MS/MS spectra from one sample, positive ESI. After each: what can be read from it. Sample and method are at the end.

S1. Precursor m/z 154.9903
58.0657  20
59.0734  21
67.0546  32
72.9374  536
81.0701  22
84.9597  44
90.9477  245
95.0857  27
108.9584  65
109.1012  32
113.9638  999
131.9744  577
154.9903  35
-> Reads as inorganic or metal-containing ion. RT 4.5 min.

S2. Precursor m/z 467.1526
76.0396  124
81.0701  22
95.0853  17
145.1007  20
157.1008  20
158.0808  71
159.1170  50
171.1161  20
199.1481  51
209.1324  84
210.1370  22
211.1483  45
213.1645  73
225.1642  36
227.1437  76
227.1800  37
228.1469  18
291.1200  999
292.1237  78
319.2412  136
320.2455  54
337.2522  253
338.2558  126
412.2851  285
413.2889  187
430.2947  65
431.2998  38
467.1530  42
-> Likely formula C20H28O11 ([M+Na]+, ion C20H28NaO11+). Some main peaks are unassigned, so the spectrum may be mixed. RT 4.5 min.

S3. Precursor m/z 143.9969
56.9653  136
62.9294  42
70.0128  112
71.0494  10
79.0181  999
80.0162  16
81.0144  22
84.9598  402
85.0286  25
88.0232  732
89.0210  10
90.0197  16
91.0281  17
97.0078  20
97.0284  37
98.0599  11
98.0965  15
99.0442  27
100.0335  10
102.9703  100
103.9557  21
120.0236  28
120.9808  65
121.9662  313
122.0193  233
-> Reads as inorganic or metal-containing ion. This scan alone may not settle the call. RT 4.5 min.

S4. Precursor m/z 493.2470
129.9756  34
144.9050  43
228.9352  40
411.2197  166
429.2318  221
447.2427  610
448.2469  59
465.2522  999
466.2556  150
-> Mass differences fit CO to 465.2522, CH2O2 to 447.2427, CH2O2 + H2O to 429.2318. RT 4.5 min.

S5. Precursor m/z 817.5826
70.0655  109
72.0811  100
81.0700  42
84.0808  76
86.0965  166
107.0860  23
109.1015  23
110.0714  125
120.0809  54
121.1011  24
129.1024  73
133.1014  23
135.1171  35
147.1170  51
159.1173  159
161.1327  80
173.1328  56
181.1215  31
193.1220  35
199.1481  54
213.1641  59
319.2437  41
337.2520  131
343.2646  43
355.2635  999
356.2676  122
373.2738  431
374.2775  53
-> Small ions: 173.1328 C13H17+, 161.1327 C12H17+, 159.1173 C12H15+, 147.1170 C11H15+, 129.1024 C6H13N2O+, 120.0809 C8H10N+, 110.0714 C5H8N3+, 86.0965 C5H12N+, 84.0808 C5H10N+, 72.0811 C4H10N+, 70.0655 C4H8N+. RT 4.5 min.

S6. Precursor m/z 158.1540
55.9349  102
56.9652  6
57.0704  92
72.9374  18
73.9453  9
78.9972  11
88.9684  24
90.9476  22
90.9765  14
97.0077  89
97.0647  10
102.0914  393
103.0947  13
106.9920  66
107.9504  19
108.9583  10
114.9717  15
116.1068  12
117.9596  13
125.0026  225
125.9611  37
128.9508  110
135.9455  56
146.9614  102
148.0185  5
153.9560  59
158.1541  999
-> Likely formula C9H19NO ([M+H]+, ion C9H20NO+). RT 4.6 min.

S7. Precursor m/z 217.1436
55.0184  16
55.0547  160 "C4H7+"
67.0546  75 "C5H7+"
69.0338  56 "C4H5O+"
69.0702  36
79.0544  82 "C6H7+"
81.0700  59 "C6H9+"
83.0493  10
83.0857  209 "C6H11+"
93.0699  112 "C7H9+"
97.1012  809 "C7H13+"
98.1047  27
107.0856  345 "C8H11+"
109.1013  35
111.0804  29
117.0701  22
125.0962  999 "C8H13O+ (loss of C3H8O3)"
126.0997  38
135.0805  237 "C9H11O+ (loss of C2H10O3)"
136.0837  10
143.1066  46 "C8H15O2+ (loss of C3H6O2)"
153.0912  220 "C9H13O2+ (loss of C2H8O2)"
157.0265  10
171.1018  73 "C9H15O3+ (loss of C2H6O)"
171.1380  111 "C10H19O2+ (loss of CH2O2)"
189.1122  62 "C9H17O4+ (loss of C2H4)"
199.1324  17
217.1436  294 "precursor"
-> Tentatively azelaic acid monoethyl ester, CCOC(=O)CCCCCCCC(=O)O (C11H20O4, [M+H]+). RT 4.6 min.
Possible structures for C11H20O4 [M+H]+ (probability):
  0.55 azelaic acid monoethyl ester, CCOC(=O)CCCCCCCC(=O)O
  0.03 Undecanedioic acid, O=C(O)CCCCCCCCCC(=O)O
  0.42 something else

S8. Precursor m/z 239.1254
56.9509  21
57.0340  18
57.0704  43 "C4H9+"
59.0498  43 "C3H7O+"
67.0546  45 "C5H7+"
71.9262  19
73.0290  24 "C3H5O2+"
74.0586  19
81.0702  26 "C6H9+"
83.0859  22 "C6H11+"
87.8865  20
89.0598  457 "C4H9O2+"
93.0695  21 "C7H9+"
95.0856  22 "C7H11+"
97.0652  42 "C6H9O+"
105.0336  120 "C7H5O+"
109.1013  28 "C8H13+"
113.0596  34 "C6H9O2+"
118.0731  19
123.0809  44 "C8H11O+"
131.9748  24
133.0860  118 "C6H13O3+"
147.1182  28
163.0757  31
179.1067  343 "C11H15O2+ (loss of H5NaO2)"
224.1248  37
239.1254  999 "precursor"
-> Tentatively Dimethyl azelate, COC(=O)CCCCCCCC(=O)OC (C11H20O4, [M+Na]+). Another ion of the same compound would help confirm this. RT 4.6 min.

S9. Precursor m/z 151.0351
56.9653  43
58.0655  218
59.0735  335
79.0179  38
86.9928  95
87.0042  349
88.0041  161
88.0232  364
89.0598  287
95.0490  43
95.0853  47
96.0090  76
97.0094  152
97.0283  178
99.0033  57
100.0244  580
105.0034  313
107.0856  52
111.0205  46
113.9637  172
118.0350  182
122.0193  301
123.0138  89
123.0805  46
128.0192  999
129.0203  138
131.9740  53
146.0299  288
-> Reads as magnesium adduct ion (MgC5H7N2O2+). RT 4.6 min.

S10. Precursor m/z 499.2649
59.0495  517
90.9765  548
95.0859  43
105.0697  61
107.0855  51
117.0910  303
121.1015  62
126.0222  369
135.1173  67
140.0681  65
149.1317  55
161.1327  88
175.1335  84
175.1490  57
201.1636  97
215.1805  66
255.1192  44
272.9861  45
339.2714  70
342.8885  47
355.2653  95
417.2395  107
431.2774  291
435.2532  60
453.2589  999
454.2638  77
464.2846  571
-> Tentative composition C27H40NaO7+. This scan alone may not settle the call. RT 4.6 min.

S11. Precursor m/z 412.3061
105.0700  12
107.0856  16
109.1011  15
119.0858  20
135.1167  13
147.8477  11
159.1171  49 "C12H15+"
161.1326  19
171.1170  45 "C13H15+"
173.1328  15
185.1320  15
199.1480  21
213.1280  54 "C15H17O+"
213.1637  61 "C16H21+"
231.1388  27
241.1583  17
245.1533  17
247.1687  16
264.3279  12
279.2100  21
281.2263  72 "C21H29+"
295.2395  14
305.2268  48
323.2370  121 "C23H31O+ (loss of H11NO4)"
341.2478  999 "C23H33O2+ (loss of H9NO3)"
342.2512  150
349.2836  12
359.2585  365 "C23H35O3+ (loss of 2 H2O + NH3)"
-> Tentatively Norcholic acid, CC(CC(=O)O)C1CCC2C3C(O)CC4CC(O)CCC4(C)C3CC(O)C12C (C23H38O5, [M+NH4]+). RT 4.6 min.
Possible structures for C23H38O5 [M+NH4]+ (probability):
  0.62 Norcholic acid, CC(CC(=O)O)C1CCC2C3C(O)CC4CC(O)CCC4(C)C3CC(O)C12C
  0.08 Noravicholic acid, CC(CC(=O)O)C1C(O)CC2C3C(O)CC4CC(O)CCC4(C)C3CCC21C
  0.05 CC(CCC(=O)O)C1CCC2C1C(O)CC1C2C(O)CC2CC(O)CCC21C
  0.03 CC12CCC(O)CC1CC(O)C1C2CC(O)C2(C)C(CCCC(=O)O)CCC12
  0.03 CC(CCC(=O)O)C1CCC2C3C(O)CC4CC(O)CCC4C3CC(O)C12C
  0.19 something else

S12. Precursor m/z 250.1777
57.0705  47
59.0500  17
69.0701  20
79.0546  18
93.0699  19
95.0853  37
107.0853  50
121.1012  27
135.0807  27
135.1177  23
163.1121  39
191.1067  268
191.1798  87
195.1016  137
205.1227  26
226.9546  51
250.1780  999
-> Ion formula C13H25NNaO2+; adduct and structure open. Another ion of the same compound would help confirm this. RT 4.6 min.

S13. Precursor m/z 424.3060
95.0856  55 "C7H11+"
121.1012  30
143.0859  49 "C11H11+"
145.1012  42 "C11H13+"
157.1011  44 "C12H13+"
183.1167  30
197.1325  32
199.1481  44 "C15H19+"
209.1326  70 "C16H17+"
211.1477  32
225.1641  57 "C17H21+"
227.1433  80 "C16H19O+"
235.1483  151
245.1535  175
253.1587  167
271.1692  262
285.1842  59
297.1843  82
311.1999  48 "C21H27O2+"
317.2261  209
335.2368  465 "C24H31O+ (loss of H11NO4)"
336.2400  74
353.2478  999 "C24H33O2+ (loss of H9NO3)"
354.2512  131
371.2585  370 "C24H35O3+ (loss of 2 H2O + NH3)"
372.2621  54
389.2691  209 "C24H37O4+ (loss of H2O + NH3)"
390.2712  34
-> Tentatively 7-Ketodeoxycholic acid, CC(CCC(=O)O)C1CCC2C3C(=O)CC4CC(O)CCC4(C)C3CC(O)C12C (C24H38O5, [M+NH4]+). RT 4.6 min.
Possible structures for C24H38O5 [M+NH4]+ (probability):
  0.67 7-Ketodeoxycholic acid, CC(CCC(=O)O)C1CCC2C3C(=O)CC4CC(O)CCC4(C)C3CC(O)C12C
  0.33 something else

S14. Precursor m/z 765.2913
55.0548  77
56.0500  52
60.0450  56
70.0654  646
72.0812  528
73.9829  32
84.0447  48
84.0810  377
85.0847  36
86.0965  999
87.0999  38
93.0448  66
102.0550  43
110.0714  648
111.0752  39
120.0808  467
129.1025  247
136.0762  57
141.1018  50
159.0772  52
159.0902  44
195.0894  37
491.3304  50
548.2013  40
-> Small ions: 136.0762 C8H10NO+, 129.1025 C6H13N2O+, 120.0808 C8H10N+, 110.0714 C5H8N3+, 93.0448 C5H5N2+, 86.0965 C5H12N+, 84.0810 C5H10N+, 72.0812 C4H10N+, 70.0654 C4H8N+, 60.0450 C2H6NO+, 56.0500 C3H6N+, 55.0548 C4H7+. RT 4.6 min.

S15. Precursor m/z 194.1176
58.0656  147 "C3H8N+"
89.0598  29
107.0492  25 "C7H7O+ (loss of C4H9NO)"
133.0861  8
135.0441  514 "C8H7O2+ (loss of C3H9N)"
136.0473  13
194.1177  999 "precursor"
-> Tentatively (4-carboxyphenyl)methyl-trimethylazanium, C[N+](C)(C)Cc1ccc(C(=O)O)cc1 (C11H16NO2, [M]+). RT 4.6 min.
Possible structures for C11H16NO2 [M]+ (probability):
  0.58 (4-carboxyphenyl)methyl-trimethylazanium, C[N+](C)(C)Cc1ccc(C(=O)O)cc1
  0.06 (3-carboxyphenyl)methyl-trimethylazanium, C[N+](C)(C)Cc1cccc(C(=O)O)c1
  0.36 something else
